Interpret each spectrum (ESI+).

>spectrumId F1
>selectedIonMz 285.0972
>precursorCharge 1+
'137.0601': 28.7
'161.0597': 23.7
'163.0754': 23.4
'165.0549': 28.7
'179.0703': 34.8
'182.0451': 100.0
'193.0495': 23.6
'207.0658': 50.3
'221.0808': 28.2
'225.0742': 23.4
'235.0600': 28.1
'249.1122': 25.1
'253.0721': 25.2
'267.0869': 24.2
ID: Precursor loses H2O to 267.0869, CH4O to 253.0721. Composition C13H17O7+; not identified further. It comes off at 3.0 min.

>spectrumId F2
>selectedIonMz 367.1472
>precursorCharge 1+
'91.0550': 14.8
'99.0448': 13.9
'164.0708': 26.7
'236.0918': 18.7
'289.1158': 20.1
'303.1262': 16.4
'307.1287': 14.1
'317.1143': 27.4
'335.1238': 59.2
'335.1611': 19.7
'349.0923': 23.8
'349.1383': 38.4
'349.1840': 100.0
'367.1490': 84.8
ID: Precursor loses H2O to 349.1383. Small ions: 99.0448 C5H7O2+, 91.0550 C7H7+. No formula scored well. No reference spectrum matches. It comes off at 3.0 min.

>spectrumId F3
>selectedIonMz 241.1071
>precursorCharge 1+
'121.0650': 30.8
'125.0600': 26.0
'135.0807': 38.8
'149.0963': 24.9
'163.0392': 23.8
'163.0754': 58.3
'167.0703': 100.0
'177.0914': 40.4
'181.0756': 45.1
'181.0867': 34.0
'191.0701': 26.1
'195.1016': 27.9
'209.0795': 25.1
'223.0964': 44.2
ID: Precursor loses H2O to 223.0964, CH2O2 to 195.1016, C2H4O2 to 181.0867, CH2O2 + H2O to 177.0914. No formula scored well. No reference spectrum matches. It comes off at 3.1 min.

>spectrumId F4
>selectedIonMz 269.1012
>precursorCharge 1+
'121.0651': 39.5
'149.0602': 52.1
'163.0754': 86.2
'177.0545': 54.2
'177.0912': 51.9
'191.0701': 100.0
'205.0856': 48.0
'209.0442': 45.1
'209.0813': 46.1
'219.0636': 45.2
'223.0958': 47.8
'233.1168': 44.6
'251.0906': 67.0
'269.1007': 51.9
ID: Precursor loses H2O to 251.0906, CH2O2 to 223.0958, C2H4O2 to 209.0813, CH2O2 + H2O to 205.0856. Small ions: 121.0651 C8H9O+. No formula scored well. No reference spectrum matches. It comes off at 3.1 min.

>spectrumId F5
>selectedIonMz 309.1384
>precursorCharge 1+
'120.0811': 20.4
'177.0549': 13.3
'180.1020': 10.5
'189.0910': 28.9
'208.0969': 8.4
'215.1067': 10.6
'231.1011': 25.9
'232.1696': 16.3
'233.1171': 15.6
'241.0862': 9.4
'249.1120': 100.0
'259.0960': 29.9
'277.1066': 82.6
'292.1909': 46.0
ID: Small ions: 120.0811 C8H10N+. No formula scored well. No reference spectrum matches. It comes off at 3.1 min.

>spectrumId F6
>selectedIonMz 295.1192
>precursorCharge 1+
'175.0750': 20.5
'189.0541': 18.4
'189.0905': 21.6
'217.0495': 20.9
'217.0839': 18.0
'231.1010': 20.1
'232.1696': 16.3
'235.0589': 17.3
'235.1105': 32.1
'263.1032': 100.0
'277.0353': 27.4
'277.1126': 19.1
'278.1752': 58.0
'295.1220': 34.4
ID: Composition C15H19O6+; not identified further. This scan alone may not settle the call. It comes off at 3.1 min.

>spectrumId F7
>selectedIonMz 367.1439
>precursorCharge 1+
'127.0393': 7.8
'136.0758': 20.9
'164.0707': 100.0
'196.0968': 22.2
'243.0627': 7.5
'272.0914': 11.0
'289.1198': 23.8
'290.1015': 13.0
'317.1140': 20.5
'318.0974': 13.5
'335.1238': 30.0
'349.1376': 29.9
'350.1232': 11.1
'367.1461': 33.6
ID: Ion formula probably C21H20FN2O3+. This scan alone may not settle the call. It comes off at 3.1 min.

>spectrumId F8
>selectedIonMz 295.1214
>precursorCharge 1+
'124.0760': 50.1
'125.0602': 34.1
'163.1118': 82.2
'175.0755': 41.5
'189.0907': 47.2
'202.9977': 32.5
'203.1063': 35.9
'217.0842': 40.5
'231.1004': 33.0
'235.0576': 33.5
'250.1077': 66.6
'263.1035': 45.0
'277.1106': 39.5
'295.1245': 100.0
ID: Small ions: 125.0602 C7H9O2+. No formula scored well. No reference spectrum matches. It comes off at 3.1 min.

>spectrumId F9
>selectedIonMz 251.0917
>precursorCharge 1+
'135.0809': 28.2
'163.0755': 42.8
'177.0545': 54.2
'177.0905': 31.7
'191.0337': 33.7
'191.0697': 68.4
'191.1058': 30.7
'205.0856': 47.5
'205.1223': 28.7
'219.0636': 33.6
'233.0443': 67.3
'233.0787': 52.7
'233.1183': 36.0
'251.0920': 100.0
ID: Composition C13H15O5+; not identified further. It comes off at 3.1 min.
Chance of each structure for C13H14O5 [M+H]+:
Citrinin, CC1=C2C(=COC(C)C2C)C(O)=C(C(=O)O)C1=O 0.20
other 0.80

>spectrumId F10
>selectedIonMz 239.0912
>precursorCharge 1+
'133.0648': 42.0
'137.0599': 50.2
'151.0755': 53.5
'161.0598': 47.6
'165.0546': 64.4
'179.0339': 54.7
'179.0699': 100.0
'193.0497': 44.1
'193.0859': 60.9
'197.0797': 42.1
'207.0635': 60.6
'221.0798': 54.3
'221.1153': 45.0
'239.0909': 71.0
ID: Precursor loses CH2O2 to 193.0859, C2H6O to 193.0497, C2H4O2 to 179.0699. Main product ions: 193.0859 C11H13O3+, 179.0339 C9H7O4+, 165.0546 C9H9O3+. Composition C12H15O5+; not identified further. It comes off at 3.1 min.

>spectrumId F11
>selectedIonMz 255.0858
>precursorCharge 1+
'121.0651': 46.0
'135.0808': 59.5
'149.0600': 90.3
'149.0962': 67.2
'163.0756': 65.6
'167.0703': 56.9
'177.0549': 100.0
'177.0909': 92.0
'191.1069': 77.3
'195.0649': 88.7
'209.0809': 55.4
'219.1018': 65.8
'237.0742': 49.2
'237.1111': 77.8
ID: Precursor loses CH2O2 to 209.0809, C2H4O2 to 195.0649. C12H15O6+; most likely C12H14O6 as [M+H]+. No structure assigned. This scan alone may not settle the call. It comes off at 3.2 min.

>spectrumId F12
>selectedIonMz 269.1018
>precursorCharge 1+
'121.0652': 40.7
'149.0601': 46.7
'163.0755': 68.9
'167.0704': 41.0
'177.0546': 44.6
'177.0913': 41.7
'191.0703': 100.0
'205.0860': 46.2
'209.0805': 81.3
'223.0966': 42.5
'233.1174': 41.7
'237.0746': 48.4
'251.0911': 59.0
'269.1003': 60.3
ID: Precursor loses H2O to 251.0911, CH2O2 to 223.0966, C2H4O2 to 209.0805, CH2O2 + H2O to 205.0860. Small ions: 121.0652 C8H9O+. No formula scored well. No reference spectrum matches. It comes off at 3.2 min.

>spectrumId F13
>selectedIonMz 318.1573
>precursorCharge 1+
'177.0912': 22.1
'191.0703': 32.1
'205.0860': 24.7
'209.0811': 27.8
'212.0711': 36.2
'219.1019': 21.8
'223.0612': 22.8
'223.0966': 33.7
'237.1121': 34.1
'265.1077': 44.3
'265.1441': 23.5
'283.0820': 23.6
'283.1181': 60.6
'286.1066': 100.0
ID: No formula scored well. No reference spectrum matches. It comes off at 3.2 min.

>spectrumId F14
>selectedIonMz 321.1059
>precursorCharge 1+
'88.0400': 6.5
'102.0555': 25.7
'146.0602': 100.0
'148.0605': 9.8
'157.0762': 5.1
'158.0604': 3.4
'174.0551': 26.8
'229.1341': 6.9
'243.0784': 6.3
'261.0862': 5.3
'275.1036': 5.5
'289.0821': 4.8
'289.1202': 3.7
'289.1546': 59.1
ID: Small ions: 157.0762 C10H9N2+, 102.0555 C4H8NO2+, 88.0400 C3H6NO2+. No formula scored well. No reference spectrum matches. It comes off at 3.2 min.

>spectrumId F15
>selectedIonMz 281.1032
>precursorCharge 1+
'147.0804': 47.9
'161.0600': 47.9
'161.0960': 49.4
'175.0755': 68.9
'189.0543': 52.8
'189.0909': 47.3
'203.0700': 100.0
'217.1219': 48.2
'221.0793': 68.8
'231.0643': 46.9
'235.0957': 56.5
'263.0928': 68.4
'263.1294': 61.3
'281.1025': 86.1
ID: Precursor loses H2O to 263.0928. Fragment formulas: 263.0928 C14H15O5+, 175.0755 C11H11O2+, 161.0960 C11H13O+, 147.0804 C10H11O+. Composition C14H17O6+; not identified further. It comes off at 3.2 min.

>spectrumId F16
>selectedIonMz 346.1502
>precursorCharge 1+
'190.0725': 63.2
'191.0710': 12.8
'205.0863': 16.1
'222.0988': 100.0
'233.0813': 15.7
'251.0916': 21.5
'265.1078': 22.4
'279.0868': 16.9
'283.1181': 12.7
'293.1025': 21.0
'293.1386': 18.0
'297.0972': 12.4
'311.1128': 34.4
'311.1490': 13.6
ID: Ion formula probably C15H24NO8+. Another ion of the same compound would help confirm this. It comes off at 3.2 min.

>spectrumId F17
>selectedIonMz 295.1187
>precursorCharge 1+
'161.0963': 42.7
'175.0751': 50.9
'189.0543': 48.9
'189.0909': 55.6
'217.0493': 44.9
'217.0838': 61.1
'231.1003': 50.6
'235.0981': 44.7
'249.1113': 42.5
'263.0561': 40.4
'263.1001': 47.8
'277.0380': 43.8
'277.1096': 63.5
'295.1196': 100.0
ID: Likely calcium adduct ion: CaC12H24O4Na+. It comes off at 3.2 min.

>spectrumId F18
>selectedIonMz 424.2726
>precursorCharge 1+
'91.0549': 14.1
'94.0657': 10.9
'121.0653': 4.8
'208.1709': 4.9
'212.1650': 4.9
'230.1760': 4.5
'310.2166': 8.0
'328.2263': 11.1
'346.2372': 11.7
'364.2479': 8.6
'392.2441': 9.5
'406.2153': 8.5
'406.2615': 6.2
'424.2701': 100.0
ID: Small ions: 121.0653 C8H9O+, 94.0657 C6H8N+, 91.0549 C7H7+. Formula candidates: C20H42NO6S+, score 0.21. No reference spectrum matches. It comes off at 3.2 min.

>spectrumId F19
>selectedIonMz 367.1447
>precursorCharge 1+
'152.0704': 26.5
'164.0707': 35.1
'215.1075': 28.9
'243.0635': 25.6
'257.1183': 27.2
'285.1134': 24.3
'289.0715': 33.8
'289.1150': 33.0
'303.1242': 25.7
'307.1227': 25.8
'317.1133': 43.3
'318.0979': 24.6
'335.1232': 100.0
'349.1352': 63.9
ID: Precursor loses H2O to 349.1352. No formula scored well. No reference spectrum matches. It comes off at 3.2 min.

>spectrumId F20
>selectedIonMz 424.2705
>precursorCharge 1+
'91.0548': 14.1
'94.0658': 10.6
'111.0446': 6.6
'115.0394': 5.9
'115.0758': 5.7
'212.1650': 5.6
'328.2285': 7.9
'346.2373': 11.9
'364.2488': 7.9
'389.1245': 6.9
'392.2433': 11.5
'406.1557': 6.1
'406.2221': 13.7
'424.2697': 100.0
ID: C23H38NO6+; most likely C23H37NO6 as [M+H]+. No structure assigned. This scan alone may not settle the call. It comes off at 3.2 min.

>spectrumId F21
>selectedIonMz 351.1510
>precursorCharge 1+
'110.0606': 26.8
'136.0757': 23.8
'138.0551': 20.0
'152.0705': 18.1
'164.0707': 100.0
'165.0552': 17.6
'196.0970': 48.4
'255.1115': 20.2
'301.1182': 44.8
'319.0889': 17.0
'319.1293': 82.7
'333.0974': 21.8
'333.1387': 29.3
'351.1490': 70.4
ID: Small ions: 110.0606 C6H8NO+. No formula scored well. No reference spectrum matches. It comes off at 3.3 min.

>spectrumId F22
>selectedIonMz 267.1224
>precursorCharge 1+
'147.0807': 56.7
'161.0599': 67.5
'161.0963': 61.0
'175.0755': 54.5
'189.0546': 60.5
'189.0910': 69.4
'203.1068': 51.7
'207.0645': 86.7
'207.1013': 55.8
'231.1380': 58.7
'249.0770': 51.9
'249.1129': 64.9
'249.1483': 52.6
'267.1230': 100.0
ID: Precursor loses H2O to 249.1129, C2H4O2 to 207.1013, CH2O2 + H2O to 203.1068. Fragment formulas: 249.1129 C14H17O4+, 189.0910 C12H13O2+, 161.0599 C10H9O2+. Composition C14H19O5+; not identified further. It comes off at 3.3 min.

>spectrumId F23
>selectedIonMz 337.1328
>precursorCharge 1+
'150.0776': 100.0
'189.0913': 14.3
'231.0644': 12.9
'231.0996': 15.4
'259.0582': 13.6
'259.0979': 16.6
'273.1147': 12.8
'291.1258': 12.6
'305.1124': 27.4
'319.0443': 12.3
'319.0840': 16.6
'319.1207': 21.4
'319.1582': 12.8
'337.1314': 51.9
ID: No formula scored well. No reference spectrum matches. It comes off at 3.3 min.

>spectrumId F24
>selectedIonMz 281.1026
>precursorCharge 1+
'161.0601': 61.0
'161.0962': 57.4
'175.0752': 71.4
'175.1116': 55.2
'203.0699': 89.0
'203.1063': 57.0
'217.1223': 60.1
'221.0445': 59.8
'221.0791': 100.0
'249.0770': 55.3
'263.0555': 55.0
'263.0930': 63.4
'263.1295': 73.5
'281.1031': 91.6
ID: Precursor loses H2O to 263.0930, CH4O to 249.0770. Fragment formulas: 263.0930 C14H15O5+, 221.0445 C11H9O5+, 175.0752 C11H11O2+, 161.0601 C10H9O2+. Composition C14H17O6+; not identified further. It comes off at 3.3 min.

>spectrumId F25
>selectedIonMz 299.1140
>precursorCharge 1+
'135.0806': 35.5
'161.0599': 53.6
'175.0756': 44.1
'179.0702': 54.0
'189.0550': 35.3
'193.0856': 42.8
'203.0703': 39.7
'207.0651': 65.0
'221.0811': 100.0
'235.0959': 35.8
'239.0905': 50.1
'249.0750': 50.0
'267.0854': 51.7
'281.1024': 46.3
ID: Peaks explained: 281.1024 C14H17O6+, 221.0811 C12H13O4+, 207.0651 C11H11O4+, 179.0702 C10H11O3+, 175.0756 C11H11O2+, 161.0599 C10H9O2+. C14H19O7+; most likely C14H18O7 as [M+H]+. No structure assigned. It comes off at 3.3 min.

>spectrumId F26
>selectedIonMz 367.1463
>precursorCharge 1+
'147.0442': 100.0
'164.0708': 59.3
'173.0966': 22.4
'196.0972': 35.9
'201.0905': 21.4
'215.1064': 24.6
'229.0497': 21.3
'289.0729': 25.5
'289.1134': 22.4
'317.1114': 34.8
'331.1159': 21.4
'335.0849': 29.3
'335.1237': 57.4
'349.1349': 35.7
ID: Formula candidates: C15H24N2NaO7+, score 0.19. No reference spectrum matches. It comes off at 3.3 min.

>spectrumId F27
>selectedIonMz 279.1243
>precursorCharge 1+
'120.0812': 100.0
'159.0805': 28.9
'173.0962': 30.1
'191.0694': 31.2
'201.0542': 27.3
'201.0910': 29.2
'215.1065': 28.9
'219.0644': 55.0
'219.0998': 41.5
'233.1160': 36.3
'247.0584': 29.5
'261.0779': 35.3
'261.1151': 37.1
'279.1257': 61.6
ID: Precursor loses H2O to 261.1151. Small ions: 120.0812 C8H10N+. No formula scored well. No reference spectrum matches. It comes off at 3.3 min.

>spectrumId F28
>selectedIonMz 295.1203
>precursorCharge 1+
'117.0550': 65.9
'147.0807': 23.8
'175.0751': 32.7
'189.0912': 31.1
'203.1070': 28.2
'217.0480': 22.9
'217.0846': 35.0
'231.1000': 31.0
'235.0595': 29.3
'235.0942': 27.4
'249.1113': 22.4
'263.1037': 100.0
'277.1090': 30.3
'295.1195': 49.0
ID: Peaks explained: 277.1090 C15H17O5+, 203.1070 C13H15O2+, 189.0912 C12H13O2+, 175.0751 C11H11O2+, 147.0807 C10H11O+, 117.0550 C5H9O3+. Ion formula probably C15H19O6+. It comes off at 3.3 min.

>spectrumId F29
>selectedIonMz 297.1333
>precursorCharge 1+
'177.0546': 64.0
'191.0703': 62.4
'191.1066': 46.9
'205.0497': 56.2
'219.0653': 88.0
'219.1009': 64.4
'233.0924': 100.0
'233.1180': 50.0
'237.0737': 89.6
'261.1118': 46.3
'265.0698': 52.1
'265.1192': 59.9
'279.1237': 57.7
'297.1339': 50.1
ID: Precursor loses H2O to 279.1237, CH2O2 + H2O to 233.1180. Fragments: 219.0653 C12H11O4+, 191.0703 C11H11O3+, 177.0546 C10H9O3+. C15H21O6+; most likely C15H20O6 as [M+H]+. No structure assigned. It comes off at 3.4 min.

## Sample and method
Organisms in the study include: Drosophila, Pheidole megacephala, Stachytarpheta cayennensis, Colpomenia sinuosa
Mass spectrometer: Q Exactive
Sample metadata: method: C18 reverse phase, positive mode, Q Exactive; latitude and longitude as deposited: 21.64 N, 158.06 W; material: seawater dissolved organic matter; extract: methanol (100%)
Dataset: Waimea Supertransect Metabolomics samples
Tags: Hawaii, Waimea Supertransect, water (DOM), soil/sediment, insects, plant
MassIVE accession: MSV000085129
